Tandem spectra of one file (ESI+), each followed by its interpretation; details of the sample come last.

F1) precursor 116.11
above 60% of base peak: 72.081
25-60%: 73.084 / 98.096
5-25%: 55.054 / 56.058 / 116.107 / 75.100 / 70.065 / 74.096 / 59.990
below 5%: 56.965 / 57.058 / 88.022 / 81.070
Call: Not annotated. RT = 1382 s

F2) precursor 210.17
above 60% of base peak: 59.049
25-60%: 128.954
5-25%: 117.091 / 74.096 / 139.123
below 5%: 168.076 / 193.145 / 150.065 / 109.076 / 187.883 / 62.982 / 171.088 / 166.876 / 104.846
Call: Low-mass fragments fit 139.123 C8H15N2+, 74.096 C4H12N+. RT = 1386 s

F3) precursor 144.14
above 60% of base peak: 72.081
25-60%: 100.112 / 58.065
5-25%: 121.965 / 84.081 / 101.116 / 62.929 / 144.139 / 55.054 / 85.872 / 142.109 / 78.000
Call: Low-mass fragments fit 100.112 C6H14N+, 84.081 C5H10N+, 72.081 C4H10N+, 58.065 C3H8N+, 55.054 C4H7+. RT = 1397 s

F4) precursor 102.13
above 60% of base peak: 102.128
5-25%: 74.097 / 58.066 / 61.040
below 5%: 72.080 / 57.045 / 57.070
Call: Low-mass fragments fit 58.066 C3H8N+. RT = 1397 s

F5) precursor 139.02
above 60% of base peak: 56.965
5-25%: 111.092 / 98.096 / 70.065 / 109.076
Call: No confident match or formula. RT = 1386 s

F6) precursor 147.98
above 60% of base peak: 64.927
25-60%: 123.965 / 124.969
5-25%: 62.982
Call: Likely inorganic or metal-containing ion. RT = 1383 s

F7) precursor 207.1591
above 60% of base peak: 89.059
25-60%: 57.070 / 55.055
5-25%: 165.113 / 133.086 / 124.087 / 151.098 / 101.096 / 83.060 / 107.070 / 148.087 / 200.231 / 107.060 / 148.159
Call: Low-mass fragments fit 151.098 C7H11N4+, 148.087 C8H10N3+, 133.086 C6H13O3+, 124.087 C6H10N3+, 107.070 C4H11O3+, 107.060 C6H7N2+, 101.096 C6H13O+, 89.059 C4H9O2+, 83.060 C4H7N2+, 57.070 C4H9+. RT = 1387 s

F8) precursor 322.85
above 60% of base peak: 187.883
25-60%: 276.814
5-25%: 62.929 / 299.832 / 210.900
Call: Likely inorganic or metal-containing ion. RT = 1387 s

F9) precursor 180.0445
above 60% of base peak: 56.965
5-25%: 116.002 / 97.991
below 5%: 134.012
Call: Likely calcium adduct ion: CaC6H10N3O+. RT = 1390 s

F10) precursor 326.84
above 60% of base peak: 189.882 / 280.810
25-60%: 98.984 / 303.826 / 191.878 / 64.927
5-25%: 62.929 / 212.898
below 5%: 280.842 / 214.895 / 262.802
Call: Likely inorganic or metal-containing ion. RT = 1390 s

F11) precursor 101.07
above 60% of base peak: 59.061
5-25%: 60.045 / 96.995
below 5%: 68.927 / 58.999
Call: Low-mass fragments fit 60.045 C2H6NO+, 59.061 C2H7N2+. RT = 1395 s

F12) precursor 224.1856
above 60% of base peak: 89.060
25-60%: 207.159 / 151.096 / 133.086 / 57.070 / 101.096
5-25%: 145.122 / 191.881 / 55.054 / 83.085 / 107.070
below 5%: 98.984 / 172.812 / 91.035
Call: Low-mass fragments fit 107.070 C4H11O3+. RT = 1383 s

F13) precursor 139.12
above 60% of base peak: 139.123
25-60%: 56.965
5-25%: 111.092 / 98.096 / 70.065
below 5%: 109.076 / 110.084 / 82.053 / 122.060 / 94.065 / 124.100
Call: Unknown. RT = 1402 s

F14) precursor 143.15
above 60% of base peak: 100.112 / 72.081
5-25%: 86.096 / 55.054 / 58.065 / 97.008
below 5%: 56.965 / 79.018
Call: Possibly a dimer of the ion at 72.081. RT = 1398 s

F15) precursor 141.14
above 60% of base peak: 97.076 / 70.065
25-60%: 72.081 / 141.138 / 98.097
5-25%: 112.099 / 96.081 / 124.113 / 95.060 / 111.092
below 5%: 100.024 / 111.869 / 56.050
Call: Low-mass fragments fit 111.092 C6H11N2+, 98.097 C6H12N+, 97.076 C5H9N2+, 96.081 C6H10N+, 72.081 C4H10N+, 70.065 C4H8N+. RT = 1399 s

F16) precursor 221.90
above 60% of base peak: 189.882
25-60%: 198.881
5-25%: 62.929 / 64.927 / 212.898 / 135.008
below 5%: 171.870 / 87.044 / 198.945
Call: Likely inorganic or metal-containing ion. RT = 1390 s

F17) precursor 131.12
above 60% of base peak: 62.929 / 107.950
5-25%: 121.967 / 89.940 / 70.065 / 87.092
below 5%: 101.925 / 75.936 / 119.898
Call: Low-mass fragments fit 87.092 C4H11N2+. RT = 1394 s

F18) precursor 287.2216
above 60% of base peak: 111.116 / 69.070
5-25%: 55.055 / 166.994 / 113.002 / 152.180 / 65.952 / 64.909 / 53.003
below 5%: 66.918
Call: Low-mass fragments fit 111.116 C8H15+, 69.070 C5H9+, 55.055 C4H7+. RT = 1408 s

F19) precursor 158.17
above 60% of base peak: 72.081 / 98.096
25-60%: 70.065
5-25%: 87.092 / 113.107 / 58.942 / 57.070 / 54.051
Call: Unassigned. RT = 1403 s

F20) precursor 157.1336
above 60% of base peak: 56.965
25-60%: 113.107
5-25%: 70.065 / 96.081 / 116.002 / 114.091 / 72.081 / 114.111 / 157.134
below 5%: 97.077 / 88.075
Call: Low-mass fragments fit 114.091 C6H12NO+, 113.107 C6H13N2+, 96.081 C6H10N+, 72.081 C4H10N+, 70.065 C4H8N+. RT = 1381 s

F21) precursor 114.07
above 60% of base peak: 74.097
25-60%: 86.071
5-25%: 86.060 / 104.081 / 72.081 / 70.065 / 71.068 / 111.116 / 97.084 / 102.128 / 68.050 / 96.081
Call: Unknown. RT = 1386 s

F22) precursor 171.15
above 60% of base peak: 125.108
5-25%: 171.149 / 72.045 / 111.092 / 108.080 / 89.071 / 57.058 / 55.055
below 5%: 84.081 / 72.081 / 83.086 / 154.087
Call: Low-mass fragments fit 125.108 C7H13N2+, 111.092 C6H11N2+, 89.071 C3H9N2O+, 72.045 C3H6NO+, 55.055 C4H7+. RT = 1409 s

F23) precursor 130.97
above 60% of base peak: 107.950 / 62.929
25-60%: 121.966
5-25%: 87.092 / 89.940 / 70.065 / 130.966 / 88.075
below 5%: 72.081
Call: Likely inorganic or metal-containing ion. RT = 1407 s

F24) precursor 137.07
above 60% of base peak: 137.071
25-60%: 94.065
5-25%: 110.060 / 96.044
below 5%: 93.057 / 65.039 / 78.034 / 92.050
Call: Low-mass fragments fit 110.060 C6H8NO+, 96.044 C5H6NO+, 94.065 C6H8N+. RT = 1401 s

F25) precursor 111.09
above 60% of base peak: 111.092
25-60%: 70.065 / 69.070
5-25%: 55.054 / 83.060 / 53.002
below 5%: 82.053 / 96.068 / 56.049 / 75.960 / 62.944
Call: Low-mass fragments fit 83.060 C4H7N2+, 70.065 C4H8N+, 69.070 C5H9+, 55.054 C4H7+. RT = 1382 s

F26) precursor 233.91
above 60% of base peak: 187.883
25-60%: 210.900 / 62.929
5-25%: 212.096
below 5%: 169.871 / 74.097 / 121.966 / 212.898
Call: Likely inorganic or metal-containing ion. RT = 1396 s

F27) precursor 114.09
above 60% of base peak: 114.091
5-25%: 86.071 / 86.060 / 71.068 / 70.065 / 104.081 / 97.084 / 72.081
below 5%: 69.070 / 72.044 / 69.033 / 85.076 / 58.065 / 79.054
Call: Low-mass fragments fit 86.071 C3H8N3+, 86.060 C4H8NO+, 85.076 C4H9N2+, 72.081 C4H10N+, 72.044 C3H6NO+, 70.065 C4H8N+, 69.070 C5H9+, 69.033 C4H5O+, 58.065 C3H8N+. RT = 1392 s

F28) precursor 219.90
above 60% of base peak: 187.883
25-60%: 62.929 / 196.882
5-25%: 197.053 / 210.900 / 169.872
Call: Likely inorganic or metal-containing ion. RT = 1388 s

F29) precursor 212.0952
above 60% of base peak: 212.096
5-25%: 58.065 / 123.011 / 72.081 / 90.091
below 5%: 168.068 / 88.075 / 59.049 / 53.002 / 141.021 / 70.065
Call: Low-mass fragments fit 90.091 C4H12NO+, 88.075 C4H10NO+, 72.081 C4H10N+, 59.049 C3H7O+, 58.065 C3H8N+. RT = 1395 s

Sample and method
Species: Homo sapiens
MS platform: Q Exactive
Smoking: NonSmoker
Clinical group: resistant hypertension patients
Method: pHILIC, Q Exactive, positive mode MS/MS
Extract: chloroform/methanol/water (1:3:1)
Material: urine
Data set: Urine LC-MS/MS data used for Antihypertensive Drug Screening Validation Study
